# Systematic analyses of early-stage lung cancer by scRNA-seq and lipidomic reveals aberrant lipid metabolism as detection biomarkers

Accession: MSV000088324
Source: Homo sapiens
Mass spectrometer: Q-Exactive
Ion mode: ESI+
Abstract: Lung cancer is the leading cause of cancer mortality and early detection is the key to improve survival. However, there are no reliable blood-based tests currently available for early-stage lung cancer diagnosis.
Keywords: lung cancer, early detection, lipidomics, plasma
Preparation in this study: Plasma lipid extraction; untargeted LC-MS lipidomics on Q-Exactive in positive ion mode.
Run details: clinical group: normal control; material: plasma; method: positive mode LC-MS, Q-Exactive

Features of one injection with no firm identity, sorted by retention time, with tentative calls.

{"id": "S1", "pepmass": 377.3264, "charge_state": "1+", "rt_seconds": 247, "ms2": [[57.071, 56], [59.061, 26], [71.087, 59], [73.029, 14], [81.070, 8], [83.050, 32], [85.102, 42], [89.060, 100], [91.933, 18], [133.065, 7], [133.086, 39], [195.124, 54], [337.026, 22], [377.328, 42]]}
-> C21H45O5+; most likely C21H44O5 as [M+H]+. No structure assigned.
Peaks: 377.328 precursor | 195.124 C8H19O5+ | 85.102 C6H13+ | 83.050 C5H7O+ | 81.070 C6H9+ | 73.029 C3H5O2+ | 71.087 C5H11+ | 57.071 C4H9+
Possible structures for C21H44O5 [M+H]+ (probability): 2-[2-[2-(2-tridecoxyethoxy)ethoxy]ethoxy]ethanol, CCCCCCCCCCCCCOCCOCCOCCOCCO, p=44% | not listed, p=56%

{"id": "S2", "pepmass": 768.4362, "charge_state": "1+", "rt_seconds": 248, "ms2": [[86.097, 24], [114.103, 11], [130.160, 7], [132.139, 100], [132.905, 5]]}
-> By mass alone: 132.139 C7H18NO+, 130.160 C8H20N+, 86.097 C5H12N+. Possible markers: 86.097 (leucine or isoleucine immonium). No formula scored well. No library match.

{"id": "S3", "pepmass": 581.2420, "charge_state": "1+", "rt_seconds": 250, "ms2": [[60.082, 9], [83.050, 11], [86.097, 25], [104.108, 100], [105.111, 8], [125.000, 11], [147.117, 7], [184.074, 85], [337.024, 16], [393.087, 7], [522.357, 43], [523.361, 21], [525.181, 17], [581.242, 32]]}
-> Mass differences fit C4H8 to 525.181. By mass alone: 104.108 C5H14NO+, 86.097 C5H12N+, 60.082 C3H10N+. Possible markers: 104.108 (choline). No formula scored well. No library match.

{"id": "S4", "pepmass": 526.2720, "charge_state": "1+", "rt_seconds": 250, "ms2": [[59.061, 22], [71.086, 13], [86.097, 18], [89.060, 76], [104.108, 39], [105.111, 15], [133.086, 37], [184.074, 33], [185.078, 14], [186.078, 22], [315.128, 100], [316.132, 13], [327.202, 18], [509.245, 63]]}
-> By mass alone: 104.108 C5H14NO+, 89.060 C4H9O2+, 86.097 C5H12N+, 71.086 C5H11+, 59.061 C2H7N2+. Possible markers: 104.108 (choline), 89.060 (polyethylene glycol unit). Tentative formulas, best first: C20H40N5O11+, score 0.25. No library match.

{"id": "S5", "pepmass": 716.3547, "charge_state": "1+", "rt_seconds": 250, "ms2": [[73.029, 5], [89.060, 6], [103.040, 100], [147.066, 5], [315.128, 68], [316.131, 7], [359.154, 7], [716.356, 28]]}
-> By mass alone: 103.040 C4H7O3+, 89.060 C4H9O2+, 73.029 C3H5O2+. No formula scored well. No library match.

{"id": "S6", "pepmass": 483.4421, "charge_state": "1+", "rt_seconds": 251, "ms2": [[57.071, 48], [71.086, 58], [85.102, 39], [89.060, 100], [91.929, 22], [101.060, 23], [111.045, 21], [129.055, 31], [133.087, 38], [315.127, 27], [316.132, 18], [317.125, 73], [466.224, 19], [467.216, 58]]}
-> Ion formula probably C30H59O4+. Likely class: Fatty Acyls.
Peaks: 129.055 C6H9O3+ | 111.045 C6H7O2+ | 101.060 C5H9O2+ | 85.102 C6H13+ | 71.086 C5H11+ | 57.071 C4H9+
Possible structures for C30H58O4 [M+H]+ (probability): didodecyl hexanedioate, CCCCCCCCCCCCOC(=O)CCCCC(=O)OCCCCCCCCCCCC, p=5% | bis(10-methylundecyl) hexanedioate, CC(C)CCCCCCCCCOC(=O)CCCCC(=O)OCCCCCCCCCC(C)C, p=5% | not listed, p=90%

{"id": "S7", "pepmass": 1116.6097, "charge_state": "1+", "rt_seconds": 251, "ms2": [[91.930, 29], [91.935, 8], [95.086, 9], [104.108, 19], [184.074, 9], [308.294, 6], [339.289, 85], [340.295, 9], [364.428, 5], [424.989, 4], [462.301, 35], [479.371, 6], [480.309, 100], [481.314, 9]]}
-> By mass alone: 104.108 C5H14NO+, 95.086 C7H11+. Possible markers: 104.108 (choline). No formula scored well. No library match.

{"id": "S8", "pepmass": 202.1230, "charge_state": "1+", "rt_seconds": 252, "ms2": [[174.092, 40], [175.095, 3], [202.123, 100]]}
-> [M+H]+ of C13H15NO; best candidate, uncertain: 6-ethoxy-2,4-dimethylquinoline, CCOc1ccc2nc(C)cc(C)c2c1. Likely class: Quinolines and derivatives.
Peaks: 202.123 precursor | 174.092 C11H12NO+ loss of C2H4
Possible structures for C13H15NO [M+H]+ (probability): 6-ethoxy-2,4-dimethylquinoline, CCOc1ccc2nc(C)cc(C)c2c1, p=67% | not listed, p=33%

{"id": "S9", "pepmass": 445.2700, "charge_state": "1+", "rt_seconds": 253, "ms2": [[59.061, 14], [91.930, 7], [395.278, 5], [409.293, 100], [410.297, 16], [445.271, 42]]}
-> Mass differences fit HCl to 409.293. By mass alone: 59.061 C2H7N2+. No formula scored well. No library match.

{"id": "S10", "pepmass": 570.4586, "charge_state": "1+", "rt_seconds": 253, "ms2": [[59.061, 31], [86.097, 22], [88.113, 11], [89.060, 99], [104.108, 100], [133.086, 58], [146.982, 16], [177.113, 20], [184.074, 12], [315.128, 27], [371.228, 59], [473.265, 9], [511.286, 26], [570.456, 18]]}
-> Ion formula probably C29H64NO9+.
Peaks: 570.456 precursor | 371.228 C16H35O9+ | 177.113 C8H17O4+ | 133.086 C6H13O3+ | 89.060 C4H9O2+

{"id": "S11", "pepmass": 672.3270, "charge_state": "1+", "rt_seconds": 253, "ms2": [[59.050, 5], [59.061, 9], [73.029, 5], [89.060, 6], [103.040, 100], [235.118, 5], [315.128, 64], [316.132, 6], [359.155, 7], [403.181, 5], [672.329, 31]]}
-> By mass alone: 103.040 C4H7O3+, 89.060 C4H9O2+, 73.029 C3H5O2+, 59.061 C2H7N2+. No formula scored well. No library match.

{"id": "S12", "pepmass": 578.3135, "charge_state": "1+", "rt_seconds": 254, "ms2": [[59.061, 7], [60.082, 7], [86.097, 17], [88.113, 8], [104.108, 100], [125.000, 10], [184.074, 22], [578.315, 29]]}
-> By mass alone: 104.108 C5H14NO+, 88.113 C5H14N+, 86.097 C5H12N+, 60.082 C3H10N+, 59.061 C2H7N2+. Possible markers: 104.108 (choline). No formula scored well. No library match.

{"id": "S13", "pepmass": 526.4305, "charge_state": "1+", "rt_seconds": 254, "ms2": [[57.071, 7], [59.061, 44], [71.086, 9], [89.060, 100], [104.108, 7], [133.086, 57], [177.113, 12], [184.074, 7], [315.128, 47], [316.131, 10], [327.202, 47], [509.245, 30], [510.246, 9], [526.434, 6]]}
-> Ion formula probably C27H60NO8+. A better scan would help confirm this.
Peaks: 526.434 precursor | 327.202 C14H31O8+ | 71.086 C5H11+ | 57.071 C4H9+
Possible structures for C27H56O8 [M+NH4]+ (probability): CCCCCCCCCCCCCOCCOCCOCCOCCOCCOCCOCCO, p=21% | not listed, p=79%

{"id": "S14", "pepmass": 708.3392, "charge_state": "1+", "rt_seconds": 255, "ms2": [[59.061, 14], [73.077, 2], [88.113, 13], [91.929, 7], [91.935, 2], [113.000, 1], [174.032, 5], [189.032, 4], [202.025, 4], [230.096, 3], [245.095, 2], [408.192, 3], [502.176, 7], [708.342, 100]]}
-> Ion formula probably C34H57NNaO9P2+. Another ion of the same compound would help confirm this.
Peaks: 708.342 precursor | 202.025 C5H10NNaO4P+ | 88.113 C5H14N+

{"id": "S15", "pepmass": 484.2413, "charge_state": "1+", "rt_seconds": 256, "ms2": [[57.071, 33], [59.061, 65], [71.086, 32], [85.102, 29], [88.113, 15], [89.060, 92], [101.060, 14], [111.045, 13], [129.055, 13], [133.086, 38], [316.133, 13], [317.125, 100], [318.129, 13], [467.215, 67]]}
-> Ion formula probably C21H34N5O8+. This spectrum alone may not be enough to confirm it.
Peaks: 467.215 C21H31N4O8+ loss of NH3 | 317.125 C14H21O8+ | 133.086 C6H13O3+ | 129.055 C6H9O3+ | 111.045 C6H7O2+ | 101.060 C5H9O2+ | 89.060 C4H9O2+ | 88.113 C5H14N+ | 85.102 C6H13+ | 71.086 C5H11+ | 59.061 C2H7N2+ | 57.071 C4H9+

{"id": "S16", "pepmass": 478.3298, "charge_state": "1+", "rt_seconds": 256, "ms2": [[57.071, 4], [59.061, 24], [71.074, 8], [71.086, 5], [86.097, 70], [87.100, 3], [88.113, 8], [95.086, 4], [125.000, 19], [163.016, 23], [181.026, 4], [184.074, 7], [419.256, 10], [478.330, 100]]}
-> Likely the lipid LPC 16:0 (C24H50NO7P, [M+H-H2O]+).
Peaks: 478.330 precursor | 419.256 C21H40O6P+ loss of C3H9N | 181.026 C5H10O5P+ | 163.016 C5H8O4P+ | 125.000 C2H6O4P+ | 95.086 C7H11+ | 88.113 C5H14N+ | 86.097 C5H12N+ | 71.086 C5H11+ | 57.071 C4H9+

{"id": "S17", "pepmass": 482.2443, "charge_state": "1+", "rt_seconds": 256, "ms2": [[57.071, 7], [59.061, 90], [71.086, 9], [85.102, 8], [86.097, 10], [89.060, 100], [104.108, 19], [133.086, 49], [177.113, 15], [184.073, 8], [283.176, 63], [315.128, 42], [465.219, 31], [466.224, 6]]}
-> Ion formula probably C23H42Cl2NO5+.
Peaks: 465.219 C23H39Cl2O5+ loss of NH3 | 85.102 C6H13+ | 71.086 C5H11+ | 57.071 C4H9+
Possible structures for C23H38Cl2O5 [M+NH4]+ (probability): CCCCCCCCCc1cc(Cl)c(OCCOCCOCCOCCO)c(Cl)c1 (in silico), p=16% | not listed, p=84%

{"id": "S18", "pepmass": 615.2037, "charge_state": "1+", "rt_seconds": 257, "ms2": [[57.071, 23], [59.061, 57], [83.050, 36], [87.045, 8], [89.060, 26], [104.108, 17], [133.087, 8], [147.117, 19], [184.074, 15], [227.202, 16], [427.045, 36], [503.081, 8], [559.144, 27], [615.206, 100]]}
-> Mass differences fit C4H8 to 559.144. By mass alone: 147.117 C11H15+, 104.108 C5H14NO+, 89.060 C4H9O2+, 87.045 C4H7O2+, 59.061 C2H7N2+, 57.071 C4H9+. Possible markers: 104.108 (choline), 89.060 (polyethylene glycol unit). No formula scored well. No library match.

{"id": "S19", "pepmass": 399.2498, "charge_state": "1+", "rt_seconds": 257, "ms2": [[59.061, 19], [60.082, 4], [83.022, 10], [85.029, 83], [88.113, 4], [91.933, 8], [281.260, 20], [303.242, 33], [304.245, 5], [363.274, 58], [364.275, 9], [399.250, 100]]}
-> Mass differences fit HCl to 363.274. By mass alone: 88.113 C5H14N+, 85.029 C4H5O2+, 60.082 C3H10N+, 59.061 C2H7N2+. Possible markers: 85.029 (the acylcarnitine marker). No formula scored well. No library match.

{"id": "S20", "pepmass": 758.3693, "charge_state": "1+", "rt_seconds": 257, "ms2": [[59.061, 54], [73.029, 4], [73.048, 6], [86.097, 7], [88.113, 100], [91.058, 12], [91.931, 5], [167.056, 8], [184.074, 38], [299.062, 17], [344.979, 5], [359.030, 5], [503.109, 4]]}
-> By mass alone: 88.113 C5H14N+, 86.097 C5H12N+, 59.061 C2H7N2+. No formula scored well. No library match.

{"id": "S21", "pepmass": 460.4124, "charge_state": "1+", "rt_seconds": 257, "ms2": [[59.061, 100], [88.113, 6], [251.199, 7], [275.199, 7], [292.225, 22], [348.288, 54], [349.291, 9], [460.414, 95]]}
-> By mass alone: 88.113 C5H14N+, 59.061 C2H7N2+. No formula scored well. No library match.

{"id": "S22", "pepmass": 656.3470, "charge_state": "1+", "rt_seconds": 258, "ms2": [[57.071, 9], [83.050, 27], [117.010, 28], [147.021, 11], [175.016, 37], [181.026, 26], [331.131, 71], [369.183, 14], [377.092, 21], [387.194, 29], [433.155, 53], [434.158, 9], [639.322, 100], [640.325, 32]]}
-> Mass differences fit NH3 to 639.322. By mass alone: 57.071 C4H9+. No formula scored well. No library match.

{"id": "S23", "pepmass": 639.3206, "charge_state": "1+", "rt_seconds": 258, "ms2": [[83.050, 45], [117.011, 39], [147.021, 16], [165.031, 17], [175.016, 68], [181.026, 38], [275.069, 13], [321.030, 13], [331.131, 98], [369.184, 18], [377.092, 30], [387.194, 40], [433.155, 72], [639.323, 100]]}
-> No formula scored well. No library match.

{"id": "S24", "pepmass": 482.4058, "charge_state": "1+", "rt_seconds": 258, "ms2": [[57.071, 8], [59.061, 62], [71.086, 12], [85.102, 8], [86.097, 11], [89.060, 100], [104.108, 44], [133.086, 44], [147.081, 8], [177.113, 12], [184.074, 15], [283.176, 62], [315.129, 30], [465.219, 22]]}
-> Ion formula probably C25H56NO7+.
Peaks: 283.176 C12H27O7+ | 147.081 C10H11O+ | 85.102 C6H13+ | 71.086 C5H11+ | 57.071 C4H9+

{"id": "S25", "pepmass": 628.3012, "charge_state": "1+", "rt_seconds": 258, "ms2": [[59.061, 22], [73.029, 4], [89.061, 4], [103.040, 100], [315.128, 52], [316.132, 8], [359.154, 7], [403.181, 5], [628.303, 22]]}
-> By mass alone: 103.040 C4H7O3+, 59.061 C2H7N2+. No formula scored well. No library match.

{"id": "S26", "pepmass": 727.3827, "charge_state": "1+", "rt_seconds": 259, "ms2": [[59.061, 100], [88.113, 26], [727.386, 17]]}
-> Ion formula probably C36H61N2O9P2+. Another ion of the same compound would help confirm this.
Peaks: 727.386 precursor | 88.113 C5H14N+ | 59.061 C2H7N2+

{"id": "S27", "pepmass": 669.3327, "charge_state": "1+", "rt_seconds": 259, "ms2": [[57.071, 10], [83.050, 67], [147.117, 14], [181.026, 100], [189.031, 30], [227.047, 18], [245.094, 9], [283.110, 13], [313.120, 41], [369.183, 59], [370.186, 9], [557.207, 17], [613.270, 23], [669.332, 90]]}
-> C34H55O9P2+; most likely C34H54O9P2 as [M+H]+. No structure assigned.
Peaks: 669.332 precursor | 613.270 C30H47O9P2+ loss of C4H8 | 557.207 C26H39O9P2+ | 369.183 C19H30O5P+ | 313.120 C15H22O5P+ | 283.110 C14H20O4P+ | 245.094 C11H18O4P+ | 227.047 C10H12O4P+ | 189.031 C7H10O4P+ | 181.026 C5H10O5P+ | 147.117 C11H15+ | 83.050 C5H7O+ | 57.071 C4H9+
Possible structures for C34H54O9P2 [M+H]+ (probability): COP(=O)(OCC1(CO)COP(=O)(Oc2ccc(C(C)(C)C)cc2C(C)(C)C)OC1)Oc1ccc(C(C)(C)C)cc1C(C)(C)C (in silico), p=19% | not listed, p=81%

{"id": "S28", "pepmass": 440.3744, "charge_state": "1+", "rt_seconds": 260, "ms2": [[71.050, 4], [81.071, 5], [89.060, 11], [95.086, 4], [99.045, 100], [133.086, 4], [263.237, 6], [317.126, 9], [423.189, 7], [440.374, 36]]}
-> Ion formula probably C26H50NO4+.
Peaks: 440.374 precursor | 263.237 C18H31O+ | 99.045 C5H7O2+ | 95.086 C7H11+ | 81.071 C6H9+ | 71.050 C4H7O+

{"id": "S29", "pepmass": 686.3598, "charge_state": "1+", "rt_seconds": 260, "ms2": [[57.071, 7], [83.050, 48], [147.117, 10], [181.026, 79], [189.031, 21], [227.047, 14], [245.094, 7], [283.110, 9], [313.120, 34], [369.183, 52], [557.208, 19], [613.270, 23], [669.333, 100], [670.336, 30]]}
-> C34H58NO9P2+; most likely C34H54O9P2 as [M+NH4]+. No structure assigned.
Peaks: 669.333 C34H55O9P2+ loss of NH3 | 613.270 C30H47O9P2+ loss of C4H11N | 557.208 C26H39O9P2+ | 369.183 C19H30O5P+ | 313.120 C15H22O5P+ | 283.110 C14H20O4P+ | 245.094 C11H18O4P+ | 227.047 C10H12O4P+ | 189.031 C7H10O4P+ | 181.026 C5H10O5P+ | 147.117 C11H15+ | 83.050 C5H7O+ | 57.071 C4H9+
